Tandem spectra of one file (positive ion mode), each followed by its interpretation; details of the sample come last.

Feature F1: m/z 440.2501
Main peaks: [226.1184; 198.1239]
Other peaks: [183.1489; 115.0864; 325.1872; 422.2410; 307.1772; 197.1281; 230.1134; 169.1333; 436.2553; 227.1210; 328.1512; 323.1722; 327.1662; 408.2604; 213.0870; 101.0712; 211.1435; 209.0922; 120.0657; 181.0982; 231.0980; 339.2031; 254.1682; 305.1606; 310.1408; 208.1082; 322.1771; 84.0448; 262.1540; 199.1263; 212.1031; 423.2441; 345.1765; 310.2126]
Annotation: Precursor loses H2O to 422.2410. Tentative formulas, best first: C20H34N5O6+, score 0.54. If right, neutral C20H33N5O6, [M+H]+. Under C20H34N5O6+: assigned ions: 422.2410 C20H32N5O5+, 339.2031 C16H27N4O4+, 328.1512 C14H22N3O6+, 327.1662 C14H23N4O5+, 325.1872 C15H25N4O4+, 323.1722 C15H23N4O4+, 310.1408 C14H20N3O5+, 307.1772 C15H23N4O3+, 305.1606 C15H21N4O3+, 231.0980 C9H15N2O5+, 230.1134 C9H16N3O4+, 213.0870 C9H13N2O4+, 211.1435 C11H19N2O2+, 209.0922 C10H13N2O3+, 208.1082 C10H14N3O2+, 198.1239 C9H16N3O2+, 197.1281 C10H17N2O2+, 183.1489 C10H19N2O+, 181.0982 C9H13N2O2+, 169.1333 C9H17N2O+, 120.0657 C4H10NO3+, 115.0864 C5H11N2O+, 101.0712 C4H9N2O+. Observed at 177 s.

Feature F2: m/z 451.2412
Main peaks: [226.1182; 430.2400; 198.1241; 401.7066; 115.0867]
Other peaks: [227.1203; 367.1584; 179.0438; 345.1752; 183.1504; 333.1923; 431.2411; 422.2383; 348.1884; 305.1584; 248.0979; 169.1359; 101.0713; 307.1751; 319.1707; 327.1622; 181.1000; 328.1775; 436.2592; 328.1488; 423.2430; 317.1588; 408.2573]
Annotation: Fragments with one fitting formula: 115.0867 C5H11N2O+, 101.0713 C4H9N2O+. Observed at 177 s.

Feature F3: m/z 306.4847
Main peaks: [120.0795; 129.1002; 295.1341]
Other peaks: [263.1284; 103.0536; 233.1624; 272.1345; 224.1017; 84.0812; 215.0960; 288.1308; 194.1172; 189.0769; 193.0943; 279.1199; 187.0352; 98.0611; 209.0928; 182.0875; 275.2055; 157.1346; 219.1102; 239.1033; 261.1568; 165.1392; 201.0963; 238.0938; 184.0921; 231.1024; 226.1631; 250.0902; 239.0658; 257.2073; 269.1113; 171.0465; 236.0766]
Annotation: Fragments with one fitting formula: 103.0536 C8H7+, 84.0812 C5H10N+. Observed at 178 s.

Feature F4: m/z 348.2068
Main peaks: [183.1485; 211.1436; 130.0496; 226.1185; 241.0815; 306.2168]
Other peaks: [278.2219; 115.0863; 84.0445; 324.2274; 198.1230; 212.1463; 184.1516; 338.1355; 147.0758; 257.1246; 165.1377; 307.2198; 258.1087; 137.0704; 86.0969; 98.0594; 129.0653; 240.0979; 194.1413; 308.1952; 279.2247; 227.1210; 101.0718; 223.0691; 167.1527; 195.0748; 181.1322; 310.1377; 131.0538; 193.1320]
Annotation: Fragments with one fitting formula: 147.0758 C5H11N2O3+, 130.0496 C5H8NO3+, 129.0653 C5H9N2O2+, 115.0863 C5H11N2O+, 86.0969 C5H12N+, 84.0445 C4H6NO+. Observed at 179 s.

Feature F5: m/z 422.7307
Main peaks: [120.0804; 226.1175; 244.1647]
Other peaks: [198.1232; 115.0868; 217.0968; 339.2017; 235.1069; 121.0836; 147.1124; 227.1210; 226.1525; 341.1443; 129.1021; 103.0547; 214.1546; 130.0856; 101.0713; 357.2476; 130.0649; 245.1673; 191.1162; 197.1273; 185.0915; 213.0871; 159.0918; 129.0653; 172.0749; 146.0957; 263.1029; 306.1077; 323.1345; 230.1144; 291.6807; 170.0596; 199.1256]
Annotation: Fragments with one fitting formula: 147.1124 C6H15N2O2+, 120.0804 C8H10N+, 115.0868 C5H11N2O+. Observed at 181 s.

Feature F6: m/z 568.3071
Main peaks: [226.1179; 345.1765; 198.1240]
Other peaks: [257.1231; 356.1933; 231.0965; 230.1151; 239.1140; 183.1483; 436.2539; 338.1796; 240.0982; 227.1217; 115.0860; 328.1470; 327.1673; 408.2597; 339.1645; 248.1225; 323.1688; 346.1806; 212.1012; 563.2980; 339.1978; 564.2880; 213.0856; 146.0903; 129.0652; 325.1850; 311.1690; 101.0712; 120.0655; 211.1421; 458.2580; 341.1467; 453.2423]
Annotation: Fragments with one fitting formula: 129.0652 C5H9N2O2+, 115.0860 C5H11N2O+. Observed at 182 s.

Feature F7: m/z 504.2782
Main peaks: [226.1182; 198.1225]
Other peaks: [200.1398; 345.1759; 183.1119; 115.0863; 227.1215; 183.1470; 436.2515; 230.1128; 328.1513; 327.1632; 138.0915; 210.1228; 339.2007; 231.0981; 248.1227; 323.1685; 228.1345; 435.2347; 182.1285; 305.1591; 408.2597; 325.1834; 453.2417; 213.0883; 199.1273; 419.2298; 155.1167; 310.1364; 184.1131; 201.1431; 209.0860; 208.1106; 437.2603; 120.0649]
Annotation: Fragments with one fitting formula: 138.0915 C8H12NO+, 115.0863 C5H11N2O+. Observed at 182 s.

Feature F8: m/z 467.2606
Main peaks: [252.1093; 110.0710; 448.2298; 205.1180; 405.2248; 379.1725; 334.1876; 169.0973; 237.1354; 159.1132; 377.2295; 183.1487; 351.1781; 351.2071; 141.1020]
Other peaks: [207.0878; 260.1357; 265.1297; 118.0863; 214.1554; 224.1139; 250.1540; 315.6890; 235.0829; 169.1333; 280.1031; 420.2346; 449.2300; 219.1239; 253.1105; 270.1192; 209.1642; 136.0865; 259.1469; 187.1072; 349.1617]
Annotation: Fragments with one fitting formula: 169.0973 C8H13N2O2+, 136.0865 C7H10N3+, 118.0863 C5H12NO2+, 110.0710 C5H8N3+. Observed at 183 s.

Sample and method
Species: Homo sapiens
Acquired on: maXis
Extract: methanol-water (4:1)
Clinical group: healthy
Method: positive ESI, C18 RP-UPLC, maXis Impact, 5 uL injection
Material: breast milk
MassIVE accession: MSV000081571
